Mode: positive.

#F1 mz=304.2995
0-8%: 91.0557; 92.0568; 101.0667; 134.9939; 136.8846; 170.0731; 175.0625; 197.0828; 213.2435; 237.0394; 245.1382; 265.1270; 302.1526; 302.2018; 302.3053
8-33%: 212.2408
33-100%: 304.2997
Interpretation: The ion is C21H38N+. Retention 872 s.

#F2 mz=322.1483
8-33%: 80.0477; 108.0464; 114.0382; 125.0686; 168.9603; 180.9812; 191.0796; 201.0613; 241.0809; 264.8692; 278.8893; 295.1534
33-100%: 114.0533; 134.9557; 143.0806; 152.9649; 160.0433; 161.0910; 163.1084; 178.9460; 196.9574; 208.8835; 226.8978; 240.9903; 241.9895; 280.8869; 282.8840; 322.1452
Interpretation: By mass alone: 161.0910 C6H13N2O3+, 143.0806 C6H11N2O2+. Retention 901 s.

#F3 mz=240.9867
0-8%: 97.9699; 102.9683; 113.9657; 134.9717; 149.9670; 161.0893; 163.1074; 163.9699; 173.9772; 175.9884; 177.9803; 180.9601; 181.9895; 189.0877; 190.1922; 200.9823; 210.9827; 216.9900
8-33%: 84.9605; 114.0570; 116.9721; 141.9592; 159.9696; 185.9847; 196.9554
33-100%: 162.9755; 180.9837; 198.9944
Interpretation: Reads as inorganic or metal-containing ion. A better scan would help confirm this. Retention 901 s.

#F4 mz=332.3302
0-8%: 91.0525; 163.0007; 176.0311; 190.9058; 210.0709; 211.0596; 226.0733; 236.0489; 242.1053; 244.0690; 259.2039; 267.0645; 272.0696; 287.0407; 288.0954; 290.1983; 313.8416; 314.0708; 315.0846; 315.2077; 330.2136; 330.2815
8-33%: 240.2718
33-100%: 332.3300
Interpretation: The ion is C23H42N+. Retention 874 s.

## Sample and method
MS platform: maXis
Run type: blank
Title: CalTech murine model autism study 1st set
